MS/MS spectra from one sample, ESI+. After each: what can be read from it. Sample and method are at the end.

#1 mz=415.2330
m/z=58.0653 abundance=999 label=C3H8N+ | m/z=69.0699 abundance=46 label=C5H9+ | m/z=86.0962 abundance=81 label=C5H12N+ | m/z=95.0853 abundance=31 | m/z=109.1009 abundance=30 | m/z=115.0863 abundance=31 | m/z=119.0852 abundance=217 label=C9H11+ | m/z=132.0804 abundance=142 label=C9H10N+ | m/z=135.1160 abundance=35 | m/z=145.1011 abundance=46 label=C11H13+ | m/z=149.1321 abundance=32 | m/z=161.1319 abundance=42 label=C12H17+ | m/z=170.1170 abundance=171 label=C9H16NO2+ | m/z=171.1356 abundance=35 | m/z=171.1481 abundance=207 label=C9H19N2O+ | m/z=173.1315 abundance=33 | m/z=182.1167 abundance=102 label=C10H16NO2+ | m/z=187.1478 abundance=47 label=C14H19+ | m/z=188.0697 abundance=71 label=C11H10NO2+ | m/z=189.1016 abundance=149 label=C11H13N2O+ | m/z=196.0963 abundance=41 label=C10H14NO3+ | m/z=196.1326 abundance=83 label=C11H18NO2+ | m/z=199.1440 abundance=120 label=C10H19N2O2+ | m/z=200.0914 abundance=125 label=C9H14NO4+ | m/z=214.1067 abundance=519 label=C10H16NO4+ | m/z=215.1105 abundance=113 | m/z=217.0967 abundance=160 label=C12H13N2O2+ | m/z=238.1541 abundance=109 label=C12H20N3O2+ | m/z=256.1805 abundance=251 label=C16H22N3+ | m/z=302.1474 abundance=81 | m/z=312.1694 abundance=467 label=C18H22N3O2+ | m/z=330.1804 abundance=127 label=C18H24N3O3+ | m/z=396.2890 abundance=158 | m/z=397.2931 abundance=39 | m/z=398.2679 abundance=79 | m/z=415.2331 abundance=161 label=precursor
-> [M+H]+ of C22H30N4O4; a weak lead is Tentoxin, CC(C)CC1NC(=O)C(C)N(C)C(=O)CNC(=O)C(=Cc2ccccc2)N(C)C1=O or something close to it. Likely class: Carboxylic acids and derivatives. Confidence 0.69. tR 42 s.
Ranked candidates for C22H30N4O4 [M+H]+: 0.69 Tentoxin, CC(C)CC1NC(=O)C(C)N(C)C(=O)CNC(=O)C(=Cc2ccccc2)N(C)C1=O; 0.03 CC(C)CC1NC(=O)C(=Cc2ccccc2)N(C)C(=O)CNC(=O)C(C)N(C)C1=O; 0.28 something else

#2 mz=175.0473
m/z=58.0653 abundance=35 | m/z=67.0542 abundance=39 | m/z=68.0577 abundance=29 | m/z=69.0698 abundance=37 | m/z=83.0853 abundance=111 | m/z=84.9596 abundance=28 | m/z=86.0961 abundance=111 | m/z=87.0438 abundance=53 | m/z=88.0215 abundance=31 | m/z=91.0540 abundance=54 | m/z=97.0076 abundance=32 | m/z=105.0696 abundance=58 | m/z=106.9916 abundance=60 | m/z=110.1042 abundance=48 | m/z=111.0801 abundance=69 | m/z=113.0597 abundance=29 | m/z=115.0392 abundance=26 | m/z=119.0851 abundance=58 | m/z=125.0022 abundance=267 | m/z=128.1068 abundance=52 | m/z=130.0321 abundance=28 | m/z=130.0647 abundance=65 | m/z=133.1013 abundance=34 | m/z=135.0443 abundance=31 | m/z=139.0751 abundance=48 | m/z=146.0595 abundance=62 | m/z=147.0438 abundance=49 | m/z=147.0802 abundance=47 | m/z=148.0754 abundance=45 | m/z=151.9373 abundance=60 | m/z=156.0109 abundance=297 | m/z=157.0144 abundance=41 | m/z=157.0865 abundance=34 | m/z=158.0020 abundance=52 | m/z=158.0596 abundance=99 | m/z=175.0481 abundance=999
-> Composition C7H8N2NaO2+; not identified further. This ion alone may not settle the call. tR 42 s.

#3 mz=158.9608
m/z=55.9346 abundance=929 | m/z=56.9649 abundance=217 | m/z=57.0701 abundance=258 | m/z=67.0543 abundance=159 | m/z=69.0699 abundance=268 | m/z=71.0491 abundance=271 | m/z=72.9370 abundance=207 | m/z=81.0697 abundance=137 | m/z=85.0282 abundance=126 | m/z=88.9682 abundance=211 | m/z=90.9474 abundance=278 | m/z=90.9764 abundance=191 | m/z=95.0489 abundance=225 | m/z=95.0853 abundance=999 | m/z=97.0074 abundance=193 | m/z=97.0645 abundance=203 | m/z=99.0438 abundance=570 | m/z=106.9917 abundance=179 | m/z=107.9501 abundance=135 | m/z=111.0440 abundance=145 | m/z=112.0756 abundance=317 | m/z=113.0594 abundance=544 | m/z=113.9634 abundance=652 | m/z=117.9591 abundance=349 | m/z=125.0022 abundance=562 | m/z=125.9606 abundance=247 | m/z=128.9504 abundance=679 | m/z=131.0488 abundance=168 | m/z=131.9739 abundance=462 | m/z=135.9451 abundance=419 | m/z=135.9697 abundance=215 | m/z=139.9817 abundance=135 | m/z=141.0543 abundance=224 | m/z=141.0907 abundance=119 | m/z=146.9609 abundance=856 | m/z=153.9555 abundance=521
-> Reads as iron adduct ion (FeC3H5NO3+). Confidence 0.97. tR 42 s.

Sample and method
Mass spectrometer: Q Exactive
Material: fungal culture extract
Method: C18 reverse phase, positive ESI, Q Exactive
Time: 3 weeks
Run type: medium control
Extract: ethyl acetate
Project: Chemical and Genetic Fungal Diversity
Keywords: LCMS, ALTERNARIA
Accession: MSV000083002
